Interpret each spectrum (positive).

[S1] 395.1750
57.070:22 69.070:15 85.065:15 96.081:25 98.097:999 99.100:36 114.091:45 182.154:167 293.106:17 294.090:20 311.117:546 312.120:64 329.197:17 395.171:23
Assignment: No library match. No confident formula. By mass alone: 98.097 C6H12N+. Observed at 192 s.

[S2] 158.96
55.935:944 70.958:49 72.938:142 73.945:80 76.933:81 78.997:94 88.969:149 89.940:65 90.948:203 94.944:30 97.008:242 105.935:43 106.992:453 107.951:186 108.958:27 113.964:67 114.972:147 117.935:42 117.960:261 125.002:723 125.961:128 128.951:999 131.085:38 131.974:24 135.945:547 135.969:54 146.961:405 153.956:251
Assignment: Likely inorganic or metal-containing ion. Confidence 0.80. Observed at 196 s.

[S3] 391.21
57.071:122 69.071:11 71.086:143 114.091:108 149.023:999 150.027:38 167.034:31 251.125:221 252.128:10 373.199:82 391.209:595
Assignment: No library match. No confident formula. By mass alone: 71.086 C5H11+, 57.071 C4H9+. Observed at 191 s.

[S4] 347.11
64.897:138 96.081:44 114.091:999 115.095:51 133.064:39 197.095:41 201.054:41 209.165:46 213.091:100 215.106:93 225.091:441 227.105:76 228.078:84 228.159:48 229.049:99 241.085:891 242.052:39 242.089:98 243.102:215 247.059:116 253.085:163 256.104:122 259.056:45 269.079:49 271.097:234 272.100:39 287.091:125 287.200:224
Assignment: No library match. No confident formula. Observed at 194 s.

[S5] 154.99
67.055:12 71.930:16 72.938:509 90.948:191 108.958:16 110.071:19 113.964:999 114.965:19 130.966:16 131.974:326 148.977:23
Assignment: Likely inorganic or metal-containing ion. Confidence 0.80. Observed at 190 s.

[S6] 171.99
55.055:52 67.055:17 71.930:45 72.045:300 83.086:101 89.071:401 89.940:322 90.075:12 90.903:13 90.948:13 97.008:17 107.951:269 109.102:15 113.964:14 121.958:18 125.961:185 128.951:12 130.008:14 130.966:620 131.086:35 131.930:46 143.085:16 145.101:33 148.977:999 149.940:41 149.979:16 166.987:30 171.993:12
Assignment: Likely inorganic or metal-containing ion. Confidence 0.80. Observed at 190 s.

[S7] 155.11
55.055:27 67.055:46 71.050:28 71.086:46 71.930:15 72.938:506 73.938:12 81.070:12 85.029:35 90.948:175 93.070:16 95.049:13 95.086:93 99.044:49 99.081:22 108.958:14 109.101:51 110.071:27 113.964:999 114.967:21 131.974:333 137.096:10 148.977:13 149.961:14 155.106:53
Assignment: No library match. No confident formula. Observed at 198 s.

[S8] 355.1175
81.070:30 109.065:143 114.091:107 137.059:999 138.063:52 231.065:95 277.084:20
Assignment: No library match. No confident formula. Observed at 192 s.

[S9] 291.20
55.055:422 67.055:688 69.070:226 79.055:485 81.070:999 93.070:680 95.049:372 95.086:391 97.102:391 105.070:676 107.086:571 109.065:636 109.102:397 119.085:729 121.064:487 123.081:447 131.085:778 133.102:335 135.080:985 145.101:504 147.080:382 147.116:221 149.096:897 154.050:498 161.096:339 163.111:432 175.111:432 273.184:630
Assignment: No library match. No confident formula. By mass alone: 97.102 C7H13+, 81.070 C6H9+, 79.055 C6H7+, 69.070 C5H9+, 67.055 C5H7+, 55.055 C4H7+. Observed at 197 s.

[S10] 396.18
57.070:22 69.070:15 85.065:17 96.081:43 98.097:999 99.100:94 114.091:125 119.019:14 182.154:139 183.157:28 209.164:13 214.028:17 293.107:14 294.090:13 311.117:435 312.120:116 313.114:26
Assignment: [M+H]+ of C18H26N4O4S; best candidate, uncertain: CC(C)CC(=O)N1CCCC(COc2cccc3c2C(N)=NS(=O)(=O)N3)C1. The selected precursor is its M+1 isotope peak. Confidence 0.59. Observed at 196 s.

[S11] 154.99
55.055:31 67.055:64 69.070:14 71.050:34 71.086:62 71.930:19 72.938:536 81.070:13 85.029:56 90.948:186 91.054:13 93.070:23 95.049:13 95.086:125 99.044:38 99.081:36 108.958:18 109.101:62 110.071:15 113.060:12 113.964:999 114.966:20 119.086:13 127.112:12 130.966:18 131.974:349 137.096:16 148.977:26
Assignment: Likely inorganic or metal-containing ion. Confidence 0.80. Observed at 197 s.

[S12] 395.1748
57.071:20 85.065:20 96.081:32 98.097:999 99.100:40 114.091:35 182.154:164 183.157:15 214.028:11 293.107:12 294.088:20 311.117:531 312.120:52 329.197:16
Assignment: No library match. No confident formula. By mass alone: 98.097 C6H12N+. Observed at 195 s.

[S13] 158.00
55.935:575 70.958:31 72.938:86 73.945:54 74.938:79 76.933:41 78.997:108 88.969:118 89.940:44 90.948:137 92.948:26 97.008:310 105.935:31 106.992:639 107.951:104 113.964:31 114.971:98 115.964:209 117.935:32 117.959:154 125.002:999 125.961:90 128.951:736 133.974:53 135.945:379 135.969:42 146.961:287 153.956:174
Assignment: Likely inorganic or metal-containing ion. Confidence 0.80. Observed at 191 s.

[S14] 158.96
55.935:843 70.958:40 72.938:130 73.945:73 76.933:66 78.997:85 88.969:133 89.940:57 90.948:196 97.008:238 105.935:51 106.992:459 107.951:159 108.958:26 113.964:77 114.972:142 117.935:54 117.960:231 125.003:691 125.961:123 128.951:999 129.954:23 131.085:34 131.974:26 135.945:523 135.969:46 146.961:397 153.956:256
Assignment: Likely inorganic or metal-containing ion. Confidence 0.80. Observed at 189 s.

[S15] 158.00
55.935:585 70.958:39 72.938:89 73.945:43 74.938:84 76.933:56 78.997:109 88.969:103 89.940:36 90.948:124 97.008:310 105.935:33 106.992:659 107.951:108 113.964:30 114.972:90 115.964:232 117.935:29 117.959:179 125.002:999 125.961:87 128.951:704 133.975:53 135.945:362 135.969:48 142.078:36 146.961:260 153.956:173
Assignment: Likely inorganic or metal-containing ion. Confidence 0.80. Observed at 196 s.

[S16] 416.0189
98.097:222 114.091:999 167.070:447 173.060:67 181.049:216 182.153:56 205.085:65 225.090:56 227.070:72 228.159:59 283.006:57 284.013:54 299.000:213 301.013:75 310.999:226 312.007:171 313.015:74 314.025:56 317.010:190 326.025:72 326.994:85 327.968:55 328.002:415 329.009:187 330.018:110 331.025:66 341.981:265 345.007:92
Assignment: Likely metal adduct ion. Confidence 0.66. Observed at 192 s.

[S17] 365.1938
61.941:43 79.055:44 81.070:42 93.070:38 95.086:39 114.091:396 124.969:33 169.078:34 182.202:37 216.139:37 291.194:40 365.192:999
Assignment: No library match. No confident formula. By mass alone: 95.086 C7H11+, 93.070 C7H9+, 81.070 C6H9+, 79.055 C6H7+. Observed at 191 s.

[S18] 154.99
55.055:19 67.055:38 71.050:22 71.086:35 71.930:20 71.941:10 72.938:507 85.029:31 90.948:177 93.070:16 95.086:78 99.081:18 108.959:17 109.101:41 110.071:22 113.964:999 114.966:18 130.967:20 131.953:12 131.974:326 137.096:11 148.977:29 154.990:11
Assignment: Likely inorganic or metal-containing ion. Confidence 0.80. Observed at 194 s.

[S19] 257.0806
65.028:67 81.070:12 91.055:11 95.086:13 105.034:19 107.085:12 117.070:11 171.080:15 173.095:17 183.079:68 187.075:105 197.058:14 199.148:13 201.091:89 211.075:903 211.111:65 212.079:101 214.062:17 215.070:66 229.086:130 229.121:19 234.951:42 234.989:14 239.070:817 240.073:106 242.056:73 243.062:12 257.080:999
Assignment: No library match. No confident formula. Observed at 191 s.

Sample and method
Organism: Euphorbiaceae
MS platform: Q-Exactive Plus
Preparation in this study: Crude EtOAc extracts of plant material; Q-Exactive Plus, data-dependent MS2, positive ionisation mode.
Setting: New Caledonia
Material: plant crude extract
Method: Q-Exactive Plus, ddMS2, positive mode
Extract: ethyl acetate
Dataset: New Caledonian Euphorbiaceae part1
